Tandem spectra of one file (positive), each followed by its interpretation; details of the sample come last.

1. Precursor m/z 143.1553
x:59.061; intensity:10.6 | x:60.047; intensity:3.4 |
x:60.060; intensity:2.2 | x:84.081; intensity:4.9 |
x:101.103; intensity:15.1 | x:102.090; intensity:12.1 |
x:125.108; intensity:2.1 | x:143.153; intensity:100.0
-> Main product ions: 84.081 C5H10N+, 59.061 C2H7N2+. Ion C8H19N2+, likely [M+H]+ of C8H18N2; structure open. RT 1.2 min.

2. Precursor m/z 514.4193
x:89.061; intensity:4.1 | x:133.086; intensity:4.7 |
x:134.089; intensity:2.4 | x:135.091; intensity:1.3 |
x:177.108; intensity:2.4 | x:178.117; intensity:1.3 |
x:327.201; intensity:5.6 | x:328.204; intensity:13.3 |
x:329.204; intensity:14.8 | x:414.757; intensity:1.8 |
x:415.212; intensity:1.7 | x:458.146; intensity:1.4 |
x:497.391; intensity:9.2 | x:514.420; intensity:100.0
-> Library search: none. No confident formula. Neutral losses: NH3 to 497.391. Small ions: 135.091 C8H11N2+. RT 1.7 min.

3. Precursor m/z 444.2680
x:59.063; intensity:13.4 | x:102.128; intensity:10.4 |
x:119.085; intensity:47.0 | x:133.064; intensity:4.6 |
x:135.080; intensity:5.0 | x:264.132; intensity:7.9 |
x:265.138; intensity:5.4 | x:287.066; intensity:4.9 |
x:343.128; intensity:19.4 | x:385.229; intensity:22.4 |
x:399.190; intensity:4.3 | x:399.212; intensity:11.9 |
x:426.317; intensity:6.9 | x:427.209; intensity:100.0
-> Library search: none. No confident formula. Neutral losses: C2H7N to 399.212. Small ions: 119.085 C9H11+, 102.128 C6H16N+. RT 1.0 min.

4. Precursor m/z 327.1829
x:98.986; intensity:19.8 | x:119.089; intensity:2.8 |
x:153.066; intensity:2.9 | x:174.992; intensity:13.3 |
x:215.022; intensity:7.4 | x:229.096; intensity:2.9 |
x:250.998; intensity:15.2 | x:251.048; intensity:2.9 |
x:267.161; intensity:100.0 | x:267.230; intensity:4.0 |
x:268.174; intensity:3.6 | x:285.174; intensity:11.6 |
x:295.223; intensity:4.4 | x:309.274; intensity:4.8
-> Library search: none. Ranked ion formulas (unconfirmed): C16H28N2O3P+ (43% of fragment height). Neutral losses: C2H2O to 285.174, C2H4O2 to 267.161. RT 1.4 min.

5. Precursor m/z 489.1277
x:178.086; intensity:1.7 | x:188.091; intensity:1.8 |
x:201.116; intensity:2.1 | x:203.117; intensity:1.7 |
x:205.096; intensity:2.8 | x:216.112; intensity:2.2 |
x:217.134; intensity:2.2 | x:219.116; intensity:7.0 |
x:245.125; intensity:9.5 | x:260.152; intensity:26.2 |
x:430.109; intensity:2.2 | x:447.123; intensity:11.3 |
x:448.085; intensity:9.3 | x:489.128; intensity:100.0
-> Likely C=CCN(CC=C)c1cc(NC(C)=O)c(N=Nc2c(Cl)cc([N+](=O)[O-])cc2[N+](=O)[O-])cc1OC (C21H21ClN6O6, [M+H]+). Likely class: Benzene and substituted derivatives. RT 1.9 min.
Chance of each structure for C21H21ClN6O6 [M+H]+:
  C=CCN(CC=C)c1cc(NC(C)=O)c(N=Nc2c(Cl)cc([N+](=O)[O-])cc2[N+](=O)[O-])cc1OC, p=0.73
  other, p=0.27

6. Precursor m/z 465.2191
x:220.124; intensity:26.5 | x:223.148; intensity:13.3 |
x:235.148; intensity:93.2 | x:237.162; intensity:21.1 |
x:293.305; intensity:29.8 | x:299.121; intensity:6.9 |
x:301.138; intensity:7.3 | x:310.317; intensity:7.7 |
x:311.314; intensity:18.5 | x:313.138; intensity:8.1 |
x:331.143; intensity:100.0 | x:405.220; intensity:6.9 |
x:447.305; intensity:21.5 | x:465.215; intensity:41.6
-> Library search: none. Ranked ion formulas (unconfirmed): C27H33N2O3S+ (69% of fragment height). RT 2.5 min.

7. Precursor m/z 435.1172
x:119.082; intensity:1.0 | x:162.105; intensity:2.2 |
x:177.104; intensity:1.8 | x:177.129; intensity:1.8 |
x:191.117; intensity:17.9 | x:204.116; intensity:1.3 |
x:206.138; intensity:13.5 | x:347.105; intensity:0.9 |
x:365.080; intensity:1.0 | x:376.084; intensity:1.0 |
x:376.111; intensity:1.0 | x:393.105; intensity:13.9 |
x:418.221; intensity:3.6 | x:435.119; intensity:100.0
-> Likely CCN(CC)c1ccc(N=Nc2c(Cl)cc([N+](=O)[O-])cc2[N+](=O)[O-])c(NC(C)=O)c1 (C18H19ClN6O5, [M+H]+). Likely class: Benzene and substituted derivatives. RT 1.3 min.
Chance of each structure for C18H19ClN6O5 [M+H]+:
  CCN(CC)c1ccc(N=Nc2c(Cl)cc([N+](=O)[O-])cc2[N+](=O)[O-])c(NC(C)=O)c1, p=0.75
  other, p=0.25

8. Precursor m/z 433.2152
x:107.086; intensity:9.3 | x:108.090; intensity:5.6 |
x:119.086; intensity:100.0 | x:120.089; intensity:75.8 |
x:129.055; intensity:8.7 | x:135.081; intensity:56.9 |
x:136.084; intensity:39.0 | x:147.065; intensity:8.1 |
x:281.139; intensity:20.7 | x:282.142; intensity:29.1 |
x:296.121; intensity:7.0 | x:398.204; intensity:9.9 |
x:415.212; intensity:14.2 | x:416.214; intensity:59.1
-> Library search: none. No confident formula. Small ions: 135.081 C9H11O+, 129.055 C6H9O3+, 119.086 C9H11+, 107.086 C8H11+. RT 0.6 min.

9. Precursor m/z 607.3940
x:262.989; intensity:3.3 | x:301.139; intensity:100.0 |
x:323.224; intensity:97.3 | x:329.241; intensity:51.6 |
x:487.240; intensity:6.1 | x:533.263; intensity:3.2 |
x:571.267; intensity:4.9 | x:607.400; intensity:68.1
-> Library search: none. Ranked ion formulas (unconfirmed): C33H55N2O8+ (73% of fragment height). RT 3.2 min.

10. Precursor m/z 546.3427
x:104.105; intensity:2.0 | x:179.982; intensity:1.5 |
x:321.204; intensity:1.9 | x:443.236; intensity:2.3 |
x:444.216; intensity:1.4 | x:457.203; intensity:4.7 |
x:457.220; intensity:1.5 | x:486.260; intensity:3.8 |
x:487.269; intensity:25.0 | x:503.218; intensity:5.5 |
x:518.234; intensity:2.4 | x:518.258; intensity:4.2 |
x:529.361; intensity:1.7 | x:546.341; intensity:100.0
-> Tentative composition C26H52NNaO7P+. What was isolated is the M+2 isotope of that ion. RT 1.9 min.

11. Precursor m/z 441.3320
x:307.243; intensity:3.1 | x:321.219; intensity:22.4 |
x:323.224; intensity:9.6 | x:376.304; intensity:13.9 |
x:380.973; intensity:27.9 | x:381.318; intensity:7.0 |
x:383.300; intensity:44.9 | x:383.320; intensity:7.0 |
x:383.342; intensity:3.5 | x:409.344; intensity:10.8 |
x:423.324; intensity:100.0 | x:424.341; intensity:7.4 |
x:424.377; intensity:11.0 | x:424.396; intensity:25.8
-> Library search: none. Ranked ion formulas (unconfirmed): C24H45N2O5+ (49% of fragment height). If right, neutral C24H44N2O5, [M+H]+. RT 3.5 min.

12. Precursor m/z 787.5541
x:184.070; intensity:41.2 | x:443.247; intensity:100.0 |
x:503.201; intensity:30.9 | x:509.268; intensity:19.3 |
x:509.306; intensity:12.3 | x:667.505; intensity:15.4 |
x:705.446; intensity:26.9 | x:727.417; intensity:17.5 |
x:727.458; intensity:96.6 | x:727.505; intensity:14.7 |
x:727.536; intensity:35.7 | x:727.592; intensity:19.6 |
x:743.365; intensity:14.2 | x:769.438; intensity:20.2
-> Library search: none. No confident formula. Neutral losses: C2H4O2 to 727.536. RT 3.3 min.

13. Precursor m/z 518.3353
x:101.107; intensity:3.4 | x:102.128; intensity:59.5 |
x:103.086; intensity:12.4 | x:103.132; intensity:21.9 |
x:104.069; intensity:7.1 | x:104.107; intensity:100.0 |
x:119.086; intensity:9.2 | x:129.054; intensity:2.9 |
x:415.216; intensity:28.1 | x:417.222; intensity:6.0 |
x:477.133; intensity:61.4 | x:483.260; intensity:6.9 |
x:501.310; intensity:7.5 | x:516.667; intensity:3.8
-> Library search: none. No confident formula. Small ions: 119.086 C9H11+, 104.107 C5H14NO+, 103.086 C4H11N2O+, 102.128 C6H16N+. Possible markers: 104.107 (choline). RT 0.6 min.

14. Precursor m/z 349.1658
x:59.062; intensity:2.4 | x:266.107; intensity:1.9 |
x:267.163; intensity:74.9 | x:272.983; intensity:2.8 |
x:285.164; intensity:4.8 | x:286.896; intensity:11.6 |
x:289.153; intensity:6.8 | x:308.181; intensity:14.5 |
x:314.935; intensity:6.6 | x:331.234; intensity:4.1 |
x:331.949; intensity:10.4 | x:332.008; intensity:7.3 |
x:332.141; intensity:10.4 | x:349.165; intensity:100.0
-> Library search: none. Ranked ion formulas (unconfirmed): C18H26N2O3P+ (43% of fragment height); C19H26ClN2O2+ (32% of fragment height). If right, neutral C18H25N2O3P, [M+H]+. RT 1.5 min.

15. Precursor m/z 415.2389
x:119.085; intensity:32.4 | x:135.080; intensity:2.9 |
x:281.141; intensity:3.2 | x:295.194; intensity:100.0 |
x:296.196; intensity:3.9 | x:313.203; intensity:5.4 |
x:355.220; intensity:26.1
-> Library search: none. No confident formula. Neutral losses: C2H4O2 to 355.220. Small ions: 119.085 C9H11+. RT 2.3 min.

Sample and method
Species: Mus musculus
Study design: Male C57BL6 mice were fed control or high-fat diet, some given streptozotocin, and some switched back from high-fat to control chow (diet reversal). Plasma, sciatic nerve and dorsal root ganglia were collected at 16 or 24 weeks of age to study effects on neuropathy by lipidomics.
Treatment: high-fat diet plus streptozotocin
Material: sciatic nerve
Strain: C57BL/6
Time: 16 weeks of age
Dataset: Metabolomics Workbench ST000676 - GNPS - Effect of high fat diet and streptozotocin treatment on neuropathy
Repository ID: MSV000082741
